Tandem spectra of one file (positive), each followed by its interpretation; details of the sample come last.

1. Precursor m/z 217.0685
- 81.0701 <106> = C6H9+ (loss of CH5NaO6)
- 95.0490 <106> = C6H7O+ (loss of CH7NaO5)
- 95.0856 <437>
- 109.0647 <118> = C7H9O+ (loss of H5NaO5)
- 111.0441 <207> = C6H7O2+ (loss of CH7NaO4)
- 137.0597 <107>
- 137.0961 <159>
- 155.0704 <374>
- 173.0809 <233>
- 217.0691 <999> = precursor
ID: C7H14NaO6+; most likely C7H14O6 as [M+Na]+. No structure assigned. tR 46 s.

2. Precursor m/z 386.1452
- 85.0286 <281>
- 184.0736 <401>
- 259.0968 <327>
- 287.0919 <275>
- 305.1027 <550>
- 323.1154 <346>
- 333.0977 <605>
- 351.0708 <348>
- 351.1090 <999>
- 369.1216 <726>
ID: Neutral losses: H2O + NH3 to 351.1090. By mass alone: 85.0286 C4H5O2+. No formula scored well. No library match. tR 47 s.

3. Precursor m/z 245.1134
- 119.0853 <13> = C9H11+ (loss of CH6N2O5)
- 123.0803 <16> = C8H11O+ (loss of C2H6N2O4)
- 137.0707 <23> = C7H9N2O+ (loss of C3H8O4)
- 146.0811 <16> = C6H12NO3+ (loss of C4H5NO2)
- 186.1000 <199>
- 199.1080 <15> = C9H15N2O3+ (loss of CH2O2)
- 209.0923 <43> = C10H13N2O3+ (loss of 2 H2O)
- 227.1008 <18>
- 230.0899 <138> = C9H14N2O5+•
- 245.1129 <999> = precursor
ID: [M+H]+ of C10H16N2O5, probably Palythine, COC1=C(NCC(=O)O)CC(O)(CO)CC1=N. Likely class: Carboxylic acids and derivatives. tR 48 s.
Possible structures for C10H16N2O5 [M+H]+ (probability): Palythine, COC1=C(NCC(=O)O)CC(O)(CO)CC1=N (76%) | not listed (24%)

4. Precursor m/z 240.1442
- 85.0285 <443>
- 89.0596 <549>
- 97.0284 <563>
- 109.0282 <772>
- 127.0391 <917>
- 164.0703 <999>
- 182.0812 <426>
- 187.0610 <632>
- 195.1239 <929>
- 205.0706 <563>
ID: Tentative composition C9H22NO6+. This spectrum alone may not be enough to confirm it. tR 50 s.

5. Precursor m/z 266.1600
- 86.0965 <18> = C5H12N+ (loss of C6H12O6)
- 101.0599 <27> = C5H9O2+ (loss of C6H15NO4)
- 103.0390 <127> = C4H7O3+ (loss of C7H17NO3)
- 104.1071 <25> = C5H14NO+ (loss of C6H10O5)
- 111.0442 <19> = C6H7O2+ (loss of C5H17NO4)
- 125.0234 <19> = C6H5O3+ (loss of C5H19NO3)
- 147.0652 <21> = C6H11O4+ (loss of C5H13NO2)
- 175.0605 <17>
- 248.0896 <34>
- 266.1614 <999> = precursor
ID: Tentative composition C11H24NO6+. tR 54 s.
Possible structures for C11H24NO6 [M]+ (probability): C[N+](C)(C)CCOC1OC(CO)C(O)C(O)C1O (22%) | not listed (78%)

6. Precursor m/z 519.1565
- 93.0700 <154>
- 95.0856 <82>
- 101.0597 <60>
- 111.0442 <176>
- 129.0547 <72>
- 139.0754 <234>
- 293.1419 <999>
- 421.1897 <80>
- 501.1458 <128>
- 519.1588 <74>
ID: Neutral losses: H2O to 501.1458. Formula candidates: C26H28N2NaO6S+ (100% of fragment height). Top candidate: [M+Na]+ of C26H28N2O6S. Under C26H28N2NaO6S+: fragment formulas: 501.1458 C26H26N2NaO5S+, 421.1897 C26H26N2NaO2+, 139.0754 C8H11O2+, 129.0547 C6H9O3+, 111.0442 C6H7O2+, 101.0597 C5H9O2+, 95.0856 C7H11+, 93.0700 C7H9+. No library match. tR 55 s.

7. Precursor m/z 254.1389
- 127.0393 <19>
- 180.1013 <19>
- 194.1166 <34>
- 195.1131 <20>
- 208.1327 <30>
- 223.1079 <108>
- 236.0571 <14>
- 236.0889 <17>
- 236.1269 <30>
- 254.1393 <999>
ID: Ion formula C13H20NO4+; adduct and structure open. This ion alone may not settle the call. tR 58 s.

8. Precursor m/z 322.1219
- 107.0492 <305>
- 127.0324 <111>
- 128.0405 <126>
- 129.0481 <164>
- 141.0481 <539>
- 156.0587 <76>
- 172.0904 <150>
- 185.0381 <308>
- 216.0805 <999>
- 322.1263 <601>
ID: Formula candidates: C15H20N3O3S+ (86% of fragment height). Top candidate: [M+H]+ of C15H19N3O3S. Under C15H20N3O3S+: assigned ions: 216.0805 C8H14N3O2S+, 185.0381 C7H9N2O2S+, 172.0904 C7H14N3S+, 156.0587 C6H10N3S+, 141.0481 C6H9N2S+, 129.0481 C5H9N2S+, 127.0324 C5H7N2S+, 107.0492 C7H7O+. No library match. tR 59 s.

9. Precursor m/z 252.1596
- 127.0392 <54> = C6H7O3+ (loss of C8H15N)
- 180.1020 <54> = C10H14NO2+ (loss of C4H8O)
- 192.1388 <20> = C12H18NO+ (loss of C2H4O2)
- 193.0974 <25>
- 206.1172 <34> = C12H16NO2+ (loss of C2H6O)
- 208.1698 <18> = C13H22NO+ (loss of CO2)
- 234.0754 <34>
- 234.1123 <70>
- 235.1084 <23>
- 252.1601 <999> = precursor
ID: Tentative composition C14H22NO3+. A better scan would help confirm this. tR 61 s.

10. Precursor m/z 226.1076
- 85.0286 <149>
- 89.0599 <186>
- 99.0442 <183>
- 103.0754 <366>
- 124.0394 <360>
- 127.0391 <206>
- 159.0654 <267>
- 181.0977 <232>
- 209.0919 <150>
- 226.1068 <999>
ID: Formula candidates: C11H16NO4+ (63% of fragment height). Top candidate: [M+H]+ of C11H15NO4. Under C11H16NO4+: peaks explained: 159.0654 C7H11O4+, 127.0391 C6H7O3+, 124.0394 C6H6NO2+, 103.0754 C5H11O2+, 99.0442 C5H7O2+, 89.0599 C4H9O2+, 85.0286 C4H5O2+. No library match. tR 61 s.

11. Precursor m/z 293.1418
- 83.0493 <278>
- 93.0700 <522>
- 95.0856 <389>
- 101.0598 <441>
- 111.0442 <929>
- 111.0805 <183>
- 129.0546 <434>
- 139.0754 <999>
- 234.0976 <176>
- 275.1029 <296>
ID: By mass alone: 129.0546 C6H9O3+, 111.0805 C7H11O+, 101.0598 C5H9O2+, 95.0856 C7H11+, 93.0700 C7H9+, 83.0493 C5H7O+. Formula candidates: C13H25O5S+ (67% of fragment height). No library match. tR 63 s.

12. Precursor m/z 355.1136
- 275.1039 <197>
- 291.0971 <221> = C14H15N2O5+ (loss of CH2O2 + H2O)
- 293.1133 <156> = C14H17N2O5+ (loss of CH2O3)
- 309.1096 <205>
- 319.0920 <363> = C15H15N2O6+ (loss of 2 H2O)
- 337.1030 <964> = C15H17N2O7+ (loss of H2O)
- 337.1407 <249>
- 338.0888 <204>
- 338.1306 <232>
- 355.1125 <999> = precursor
ID: C15H19N2O8+; most likely C15H18N2O8 as [M+H]+. No structure assigned. tR 63 s.

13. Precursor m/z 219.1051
- 83.0493 <147> = C5H7O+ (loss of C5H12O2S)
- 85.0285 <98> = C4H5O2+ (loss of C6H14OS)
- 93.0700 <995> = C7H9+ (loss of C3H10O3S)
- 95.0856 <189> = C7H11+ (loss of C3H8O3S)
- 101.0598 <513> = C5H9O2+ (loss of C5H10OS)
- 111.0441 <535> = C6H7O2+ (loss of C4H12OS)
- 111.0805 <282> = C7H11O+ (loss of C3H8O2S)
- 129.0546 <259> = C6H9O3+ (loss of C4H10S)
- 139.0754 <338> = C8H11O2+ (loss of C2H8OS)
- 219.1049 <999> = precursor
ID: Tentative composition C10H19O3S+. This spectrum alone may not be enough to confirm it. tR 63 s.

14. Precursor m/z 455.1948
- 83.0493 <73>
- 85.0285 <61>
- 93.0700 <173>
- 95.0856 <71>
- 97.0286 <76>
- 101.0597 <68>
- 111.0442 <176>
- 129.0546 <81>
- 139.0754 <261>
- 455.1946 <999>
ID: By mass alone: 139.0754 C8H11O2+, 129.0546 C6H9O3+, 111.0442 C6H7O2+, 101.0597 C5H9O2+, 97.0286 C5H5O2+, 95.0856 C7H11+, 93.0700 C7H9+, 85.0285 C4H5O2+, 83.0493 C5H7O+. No formula scored well. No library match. tR 64 s.

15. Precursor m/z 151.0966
- 87.0442 <25>
- 89.0598 <999> = C4H9O2+ (loss of C2H6O2)
- 100.0244 <85>
- 105.0035 <39>
- 105.0701 <24>
- 107.0704 <27>
- 110.0088 <31>
- 128.0193 <158>
- 133.0858 <31>
- 151.0968 <30> = precursor
ID: [M+H]+ of C6H14O4, probably Triethylene glycol, OCCOCCOCCO. Likely class: Organooxygen compounds. tR 64 s.
Possible structures for C6H14O4 [M+H]+ (probability): Triethylene glycol, OCCOCCOCCO (80%) | not listed (20%)

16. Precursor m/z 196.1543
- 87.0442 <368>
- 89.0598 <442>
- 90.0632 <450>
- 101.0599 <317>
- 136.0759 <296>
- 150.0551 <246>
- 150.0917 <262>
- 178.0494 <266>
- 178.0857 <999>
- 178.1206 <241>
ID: Tentative composition C8H22NO4+. tR 65 s.

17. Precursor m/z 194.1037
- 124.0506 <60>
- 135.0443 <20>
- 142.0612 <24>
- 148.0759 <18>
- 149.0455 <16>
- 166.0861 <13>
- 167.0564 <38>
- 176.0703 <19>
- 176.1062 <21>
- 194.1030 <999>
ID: C8H12N5O+; most likely C8H11N5O as [M+H]+. No structure assigned. tR 66 s.

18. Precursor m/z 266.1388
- 111.0441 <14> = C6H7O2+ (loss of C8H13NO2)
- 194.1182 <20> = C11H16NO2+ (loss of C3H4O2)
- 220.0973 <25> = C12H14NO3+ (loss of C2H6O)
- 220.1333 <20> = C13H18NO2+ (loss of CH2O2)
- 221.0922 <18>
- 248.0926 <32>
- 248.1101 <17>
- 248.1284 <32> = C14H18NO3+ (loss of H2O)
- 249.1235 <23>
- 266.1395 <999> = precursor
ID: Ion formula C14H20NO4+; adduct and structure open. tR 66 s.

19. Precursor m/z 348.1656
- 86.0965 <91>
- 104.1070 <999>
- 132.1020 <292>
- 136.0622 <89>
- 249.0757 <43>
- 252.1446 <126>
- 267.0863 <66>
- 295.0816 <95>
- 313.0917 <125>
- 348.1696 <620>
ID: Formula candidates: C15H26NO8+ (64% of fragment height). Under C15H26NO8+: fragment formulas: 267.0863 C13H15O6+, 252.1446 C10H22NO6+, 249.0757 C13H13O5+. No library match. tR 67 s.

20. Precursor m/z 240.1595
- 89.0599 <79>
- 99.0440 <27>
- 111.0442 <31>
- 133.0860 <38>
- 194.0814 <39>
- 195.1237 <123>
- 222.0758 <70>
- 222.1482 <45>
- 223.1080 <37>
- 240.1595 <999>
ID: Tentative composition C13H22NO3+. This spectrum alone may not be enough to confirm it. tR 67 s.

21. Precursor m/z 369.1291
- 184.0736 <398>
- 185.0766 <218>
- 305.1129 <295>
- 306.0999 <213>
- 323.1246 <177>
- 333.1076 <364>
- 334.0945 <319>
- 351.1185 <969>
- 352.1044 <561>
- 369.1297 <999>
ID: Neutral losses: H2O to 351.1185, 2 H2O to 333.1076, CH2O2 to 323.1246, CH2O2 + H2O to 305.1129. No formula scored well. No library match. tR 69 s.

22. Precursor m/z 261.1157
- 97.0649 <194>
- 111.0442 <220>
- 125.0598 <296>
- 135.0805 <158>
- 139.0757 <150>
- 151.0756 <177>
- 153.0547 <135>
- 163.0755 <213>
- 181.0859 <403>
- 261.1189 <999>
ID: Formula candidates: C12H21O4S+ (89% of fragment height). Under C12H21O4S+: peaks explained: 181.0859 C10H13O3+, 163.0755 C10H11O2+, 153.0547 C8H9O3+, 151.0756 C9H11O2+, 139.0757 C8H11O2+, 135.0805 C9H11O+, 125.0598 C7H9O2+, 111.0442 C6H7O2+, 97.0649 C6H9O+. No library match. tR 71 s.

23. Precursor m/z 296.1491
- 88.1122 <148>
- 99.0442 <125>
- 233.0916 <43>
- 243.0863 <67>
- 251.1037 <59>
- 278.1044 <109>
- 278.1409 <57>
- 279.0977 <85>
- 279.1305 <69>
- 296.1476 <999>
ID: By mass alone: 99.0442 C5H7O2+, 88.1122 C5H14N+. No formula scored well. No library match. tR 72 s.

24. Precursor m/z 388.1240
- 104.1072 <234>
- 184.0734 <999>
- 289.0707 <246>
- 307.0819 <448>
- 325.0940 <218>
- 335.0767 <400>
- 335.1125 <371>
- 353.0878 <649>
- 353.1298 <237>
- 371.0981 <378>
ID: Neutral losses: NH3 to 371.0981, H2O + NH3 to 353.0878. By mass alone: 104.1072 C5H14NO+. No formula scored well. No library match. tR 74 s.

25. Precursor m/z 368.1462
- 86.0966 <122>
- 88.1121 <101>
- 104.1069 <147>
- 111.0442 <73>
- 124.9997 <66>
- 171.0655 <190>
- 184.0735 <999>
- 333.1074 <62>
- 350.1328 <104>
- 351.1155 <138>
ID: By mass alone: 171.0655 C8H11O4+, 111.0442 C6H7O2+, 104.1069 C5H14NO+, 88.1121 C5H14N+, 86.0966 C5H12N+. Formula candidates: C16H22N3O7+ (73% of fragment height). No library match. tR 74 s.

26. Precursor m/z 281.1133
- 120.0810 <150> = C8H10N+ (loss of C5H7NO5)
- 217.0986 <87>
- 219.1128 <58> = C12H15N2O2+ (loss of CH2O3)
- 235.1083 <94> = C12H15N2O3+ (loss of CH2O2)
- 245.0933 <107>
- 245.1290 <137>
- 263.1027 <440> = C13H15N2O4+ (loss of H2O)
- 263.1391 <229>
- 264.0855 <62>
- 281.1140 <999> = precursor
ID: Ion formula C13H17N2O5+; adduct and structure open. A better scan would help confirm this. tR 77 s.

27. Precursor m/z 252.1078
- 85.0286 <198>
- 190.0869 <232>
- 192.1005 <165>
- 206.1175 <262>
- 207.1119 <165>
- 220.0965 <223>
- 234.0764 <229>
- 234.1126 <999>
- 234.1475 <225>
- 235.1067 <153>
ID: Tentative composition C9H18NO7+. This spectrum alone may not be enough to confirm it. tR 81 s.

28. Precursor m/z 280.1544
- 120.0807 <17> = C8H10N+ (loss of C7H12O4)
- 150.0268 <17>
- 164.0707 <19> = C9H10NO2+ (loss of C6H12O2)
- 194.1172 <21> = C11H16NO2+ (loss of C4H6O2)
- 234.1491 <18> = C14H20NO2+ (loss of CH2O2)
- 235.1077 <17>
- 262.1043 <50>
- 262.1480 <22>
- 263.1005 <42>
- 280.1549 <999> = precursor
ID: Tentative composition C15H22NO4+. tR 82 s.

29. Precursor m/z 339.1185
- 275.1041 <262>
- 277.1180 <134> = C14H17N2O4+ (loss of CH2O3)
- 293.1133 <216> = C14H17N2O5+ (loss of CH2O2)
- 294.1439 <118>
- 303.0972 <128> = C15H15N2O5+ (loss of 2 H2O)
- 321.1082 <719> = C15H17N2O6+ (loss of H2O)
- 321.1450 <249>
- 322.0940 <140>
- 322.1372 <186>
- 339.1183 <999> = precursor
ID: C15H19N2O7+; most likely C15H18N2O7 as [M+H]+. No structure assigned. tR 82 s.

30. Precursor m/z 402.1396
- 104.1068 <274>
- 303.0865 <452> = C16H15O6+ (loss of CH9NO4)
- 321.0620 <291>
- 321.0974 <778> = C16H17O7+ (loss of CH7NO3)
- 331.0815 <354> = C17H15O7+ (loss of H9NO3)
- 339.1095 <372>
- 349.0925 <727> = C17H17O8+ (loss of 2 H2O + NH3)
- 367.0587 <343>
- 367.1041 <999>
- 385.1163 <451>
ID: Ion formula C17H24NO10+; adduct and structure open. tR 83 s.

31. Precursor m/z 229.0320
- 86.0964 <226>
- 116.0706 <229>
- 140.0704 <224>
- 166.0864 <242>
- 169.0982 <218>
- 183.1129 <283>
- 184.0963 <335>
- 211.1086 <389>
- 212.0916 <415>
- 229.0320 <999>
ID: No formula scored well. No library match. tR 84 s.

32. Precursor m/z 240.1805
- 89.0598 <525> = C4H9O2+ (loss of C6H17NO3)
- 99.0441 <139> = C5H7O2+ (loss of C5H19NO3)
- 127.0392 <134>
- 133.0860 <313>
- 159.0657 <117>
- 194.0812 <102>
- 195.1231 <999> = C8H19O5+ (loss of C2H7N)
- 222.0753 <162>
- 222.1092 <110>
- 223.1087 <153>
ID: C10H26NO5+; most likely C10H22O5 as [M+NH4]+. No structure assigned. A better scan would help confirm this. tR 87 s.

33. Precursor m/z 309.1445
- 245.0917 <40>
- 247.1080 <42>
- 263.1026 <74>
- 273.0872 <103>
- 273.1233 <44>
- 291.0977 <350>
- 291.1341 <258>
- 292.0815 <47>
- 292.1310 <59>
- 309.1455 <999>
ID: Ion formula C15H21N2O5+; adduct and structure open. A better scan would help confirm this. tR 87 s.

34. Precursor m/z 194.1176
- 107.0857 <20> = C8H11+ (loss of C3H5NO2)
- 121.0886 <50> = C8H11N+•
- 135.0441 <27> = C8H7O2+ (loss of C3H9N)
- 135.0804 <32> = C9H11O+ (loss of C2H5NO)
- 147.1169 <31>
- 148.0754 <19> = C9H10NO+ (loss of C2H6O)
- 166.0864 <19> = C9H12NO2+ (loss of C2H4)
- 176.0701 <41>
- 176.1068 <60> = C11H14NO+ (loss of H2O)
- 194.1176 <999> = precursor
ID: C11H16NO2+; most likely C11H15NO2 as [M+H]+. No structure assigned. tR 88 s.

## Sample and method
Source given for the study: Ocean Environmental Samples
Mass spectrometer: Q Exactive
Method: Q Exactive
Dataset: 220420 EcoHABMBARI0421 EnvMetabOrbi
Accession: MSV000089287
